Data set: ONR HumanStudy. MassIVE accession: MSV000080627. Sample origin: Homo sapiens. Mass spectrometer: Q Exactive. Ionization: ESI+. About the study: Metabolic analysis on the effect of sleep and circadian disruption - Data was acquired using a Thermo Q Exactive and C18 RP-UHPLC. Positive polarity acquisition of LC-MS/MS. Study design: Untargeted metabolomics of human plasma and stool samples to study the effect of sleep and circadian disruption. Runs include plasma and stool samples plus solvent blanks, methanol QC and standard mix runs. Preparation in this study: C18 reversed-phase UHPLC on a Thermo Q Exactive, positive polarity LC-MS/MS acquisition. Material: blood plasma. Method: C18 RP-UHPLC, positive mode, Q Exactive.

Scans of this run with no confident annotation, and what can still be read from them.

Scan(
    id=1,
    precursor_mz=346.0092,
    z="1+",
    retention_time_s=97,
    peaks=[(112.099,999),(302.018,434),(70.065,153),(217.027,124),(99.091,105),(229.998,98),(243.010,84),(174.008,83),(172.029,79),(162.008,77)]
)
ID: Mass differences fit CO2 to 302.018. Small ions: 99.091 C5H11N2+, 70.065 C4H8N+. Commonly read as 70.065 (proline immonium), though other structures fit. Formula: undetermined. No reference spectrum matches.

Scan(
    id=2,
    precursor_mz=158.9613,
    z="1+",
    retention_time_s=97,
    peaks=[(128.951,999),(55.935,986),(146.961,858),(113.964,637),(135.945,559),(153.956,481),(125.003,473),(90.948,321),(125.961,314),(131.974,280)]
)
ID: Reads as inorganic or metal-containing ion.

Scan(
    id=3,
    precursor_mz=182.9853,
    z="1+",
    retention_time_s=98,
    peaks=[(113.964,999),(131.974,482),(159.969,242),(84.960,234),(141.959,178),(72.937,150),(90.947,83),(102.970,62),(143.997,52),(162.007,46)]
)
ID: Reads as inorganic or metal-containing ion.

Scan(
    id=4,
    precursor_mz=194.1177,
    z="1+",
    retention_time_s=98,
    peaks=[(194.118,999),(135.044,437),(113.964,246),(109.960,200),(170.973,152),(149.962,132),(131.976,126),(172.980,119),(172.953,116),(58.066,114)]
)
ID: Tentative composition C11H16NO2+.

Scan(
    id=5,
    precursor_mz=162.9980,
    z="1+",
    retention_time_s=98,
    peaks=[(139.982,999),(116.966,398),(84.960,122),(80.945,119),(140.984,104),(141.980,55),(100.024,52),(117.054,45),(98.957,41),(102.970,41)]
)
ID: Reads as inorganic or metal-containing ion.

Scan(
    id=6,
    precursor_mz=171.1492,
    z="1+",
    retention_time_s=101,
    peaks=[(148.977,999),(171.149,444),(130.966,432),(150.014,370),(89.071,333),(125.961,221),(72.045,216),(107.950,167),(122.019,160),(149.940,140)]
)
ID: Tentative composition C9H19N2O+. A better scan would help confirm this. Some main peaks are unassigned, so the spectrum may be mixed.

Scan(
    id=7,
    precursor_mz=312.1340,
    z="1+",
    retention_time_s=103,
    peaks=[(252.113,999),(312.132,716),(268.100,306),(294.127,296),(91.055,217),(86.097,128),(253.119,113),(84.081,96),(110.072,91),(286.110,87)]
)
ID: C17H18N3O3+; most likely C17H17N3O3 as [M+H]+. No structure assigned.
Possible structures for C17H17N3O3 [M+H]+ (probability): 13% Cc1nc2c(-c3ccccc3)c(=O)[nH]n2c(C)c1CCC(=O)O; 87% something else
Fragment ions: 84.081 C5H10N+; 86.097 C5H12N+; 91.055 C7H7+; 110.072 C5H8N3+; 252.113 C15H14N3O+ (loss of C2H4O2); 312.132 C17H18N3O3+ (precursor)

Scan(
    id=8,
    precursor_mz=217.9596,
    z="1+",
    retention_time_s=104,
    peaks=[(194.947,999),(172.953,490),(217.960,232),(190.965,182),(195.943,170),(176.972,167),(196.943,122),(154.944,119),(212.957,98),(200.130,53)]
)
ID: Reads as inorganic or metal-containing ion.

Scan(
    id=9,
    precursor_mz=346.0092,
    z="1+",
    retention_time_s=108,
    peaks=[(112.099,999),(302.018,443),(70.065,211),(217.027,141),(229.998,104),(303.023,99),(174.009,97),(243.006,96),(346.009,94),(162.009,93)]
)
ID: Mass differences fit CO2 to 302.018. Small ions: 70.065 C4H8N+. Commonly read as 70.065 (proline immonium), though other structures fit. Formula: undetermined. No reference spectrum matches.

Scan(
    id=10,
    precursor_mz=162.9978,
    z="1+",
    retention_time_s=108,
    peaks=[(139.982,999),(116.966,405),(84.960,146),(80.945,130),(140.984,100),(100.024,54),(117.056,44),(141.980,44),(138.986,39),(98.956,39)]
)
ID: Reads as inorganic or metal-containing ion.

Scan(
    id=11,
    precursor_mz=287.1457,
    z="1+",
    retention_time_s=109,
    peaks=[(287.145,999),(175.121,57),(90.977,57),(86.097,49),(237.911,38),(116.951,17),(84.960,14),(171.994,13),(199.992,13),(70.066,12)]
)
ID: Small ions: 86.097 C5H12N+, 70.066 C4H8N+. Commonly read as 86.097 (leucine or isoleucine immonium), 70.066 (proline immonium), though other structures fit. Formula: undetermined. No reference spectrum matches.

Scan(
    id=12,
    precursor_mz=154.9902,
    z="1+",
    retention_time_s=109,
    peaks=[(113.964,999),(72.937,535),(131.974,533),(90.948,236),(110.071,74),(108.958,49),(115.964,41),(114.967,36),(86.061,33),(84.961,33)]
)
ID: Reads as inorganic or metal-containing ion.

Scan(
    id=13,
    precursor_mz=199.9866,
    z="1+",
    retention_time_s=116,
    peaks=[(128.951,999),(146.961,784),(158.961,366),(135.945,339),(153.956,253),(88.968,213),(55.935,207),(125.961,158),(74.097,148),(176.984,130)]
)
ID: Reads as inorganic or metal-containing ion.

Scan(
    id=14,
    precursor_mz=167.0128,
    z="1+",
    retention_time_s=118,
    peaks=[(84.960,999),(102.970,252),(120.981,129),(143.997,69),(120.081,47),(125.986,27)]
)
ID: Reads as inorganic or metal-containing ion.

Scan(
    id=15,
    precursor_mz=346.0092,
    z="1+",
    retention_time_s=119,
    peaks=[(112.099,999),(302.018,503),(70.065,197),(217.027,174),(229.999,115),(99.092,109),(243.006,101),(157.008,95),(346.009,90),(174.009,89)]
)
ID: Mass differences fit CO2 to 302.018. Small ions: 99.092 C5H11N2+, 70.065 C4H8N+. Commonly read as 70.065 (proline immonium), though other structures fit. Formula: undetermined. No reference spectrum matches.

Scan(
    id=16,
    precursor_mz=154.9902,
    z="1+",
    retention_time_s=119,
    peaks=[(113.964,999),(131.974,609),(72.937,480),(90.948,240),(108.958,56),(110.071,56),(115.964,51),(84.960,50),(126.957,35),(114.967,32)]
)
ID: Reads as inorganic or metal-containing ion.

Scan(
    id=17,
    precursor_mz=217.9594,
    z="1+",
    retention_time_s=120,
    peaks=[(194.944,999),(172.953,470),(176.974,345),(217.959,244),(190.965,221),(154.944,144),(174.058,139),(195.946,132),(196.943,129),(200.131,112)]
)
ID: Reads as inorganic or metal-containing ion.

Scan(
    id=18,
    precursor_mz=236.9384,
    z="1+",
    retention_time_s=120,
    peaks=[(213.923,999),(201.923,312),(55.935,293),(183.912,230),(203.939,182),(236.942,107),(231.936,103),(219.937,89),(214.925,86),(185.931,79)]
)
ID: Reads as inorganic or metal-containing ion.

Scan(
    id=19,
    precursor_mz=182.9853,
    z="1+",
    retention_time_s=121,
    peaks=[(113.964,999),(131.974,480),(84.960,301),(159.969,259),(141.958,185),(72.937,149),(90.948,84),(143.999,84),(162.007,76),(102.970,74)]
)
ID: Reads as inorganic or metal-containing ion.

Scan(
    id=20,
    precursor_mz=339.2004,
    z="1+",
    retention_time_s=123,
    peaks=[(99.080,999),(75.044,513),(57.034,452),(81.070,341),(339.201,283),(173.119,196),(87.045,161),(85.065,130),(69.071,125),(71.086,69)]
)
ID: Ranked ion formulas (unconfirmed): C15H31O8+ 0.60. The first would be C15H30O8 as [M+H]+. Assuming C15H31O8+: peaks explained: 99.080 C6H11O+, 87.045 C4H7O2+, 85.065 C5H9O+, 81.070 C6H9+, 75.044 C3H7O2+, 71.086 C5H11+, 69.071 C5H9+, 57.034 C3H5O+. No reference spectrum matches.

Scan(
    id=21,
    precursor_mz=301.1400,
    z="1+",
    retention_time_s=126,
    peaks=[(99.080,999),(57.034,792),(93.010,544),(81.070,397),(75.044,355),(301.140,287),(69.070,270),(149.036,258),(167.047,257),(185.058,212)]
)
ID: Small ions: 81.070 C6H9+, 75.044 C3H7O2+, 69.070 C5H9+, 57.034 C3H5O+. Formula: undetermined. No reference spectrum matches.

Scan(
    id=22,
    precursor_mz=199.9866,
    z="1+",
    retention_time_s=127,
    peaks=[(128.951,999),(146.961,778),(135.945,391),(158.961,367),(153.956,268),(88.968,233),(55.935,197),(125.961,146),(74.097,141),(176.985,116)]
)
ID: Reads as inorganic or metal-containing ion.

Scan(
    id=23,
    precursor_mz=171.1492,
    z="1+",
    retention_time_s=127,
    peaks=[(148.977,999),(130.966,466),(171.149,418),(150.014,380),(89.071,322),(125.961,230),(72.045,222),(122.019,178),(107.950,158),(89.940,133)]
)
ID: Tentative composition C9H19N2O+. A better scan would help confirm this. Some main peaks are unassigned, so the spectrum may be mixed.

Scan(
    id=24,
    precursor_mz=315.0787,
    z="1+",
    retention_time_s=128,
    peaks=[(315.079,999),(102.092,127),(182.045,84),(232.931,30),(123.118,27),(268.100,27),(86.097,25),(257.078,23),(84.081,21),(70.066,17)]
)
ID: [M+Na]+ of C10H16N2O8; best candidate, uncertain: EDTA, O=C(O)CN(CCN(CC(=O)O)CC(=O)O)CC(=O)O. A better scan would help confirm this.
Possible structures for C10H16N2O8 [M+Na]+ (probability): 56% EDTA, O=C(O)CN(CCN(CC(=O)O)CC(=O)O)CC(=O)O; 3% O=CC(O)N(CCN(CC(=O)O)CC(=O)O)CC(=O)O; 41% something else
Fragment ions: 70.066 C4H8N+; 84.081 C5H10N+; 86.097 C5H12N+; 102.092 C5H12NO+; 182.045 C8H8NO4+; 257.078 C10H13N2O6+ (loss of H3NaO2); 315.079 C10H16N2NaO8+ (precursor)

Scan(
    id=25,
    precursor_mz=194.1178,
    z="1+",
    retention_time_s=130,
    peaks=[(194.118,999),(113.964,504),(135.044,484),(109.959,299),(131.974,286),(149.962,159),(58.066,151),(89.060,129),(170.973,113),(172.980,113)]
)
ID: Tentative composition C11H16NO2+.

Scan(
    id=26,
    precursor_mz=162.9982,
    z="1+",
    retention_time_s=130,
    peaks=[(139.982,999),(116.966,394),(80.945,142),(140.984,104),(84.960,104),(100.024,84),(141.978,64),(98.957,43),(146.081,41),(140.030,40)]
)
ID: Reads as inorganic or metal-containing ion.

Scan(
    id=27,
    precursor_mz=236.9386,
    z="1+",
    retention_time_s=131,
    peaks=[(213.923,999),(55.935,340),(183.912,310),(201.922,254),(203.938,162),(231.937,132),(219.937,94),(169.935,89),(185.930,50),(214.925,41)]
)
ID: Reads as inorganic or metal-containing ion.

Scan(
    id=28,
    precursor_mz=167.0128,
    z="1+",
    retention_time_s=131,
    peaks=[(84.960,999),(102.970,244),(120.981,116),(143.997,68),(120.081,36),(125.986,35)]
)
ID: Reads as inorganic or metal-containing ion.

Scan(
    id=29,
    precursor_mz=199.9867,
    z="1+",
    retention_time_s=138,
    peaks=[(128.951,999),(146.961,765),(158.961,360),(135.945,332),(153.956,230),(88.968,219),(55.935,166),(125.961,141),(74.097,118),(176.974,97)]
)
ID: Reads as inorganic or metal-containing ion.

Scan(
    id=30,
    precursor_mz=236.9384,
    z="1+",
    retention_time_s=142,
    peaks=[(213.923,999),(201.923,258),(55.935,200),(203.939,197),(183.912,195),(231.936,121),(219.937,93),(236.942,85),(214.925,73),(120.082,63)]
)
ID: Reads as inorganic or metal-containing ion.
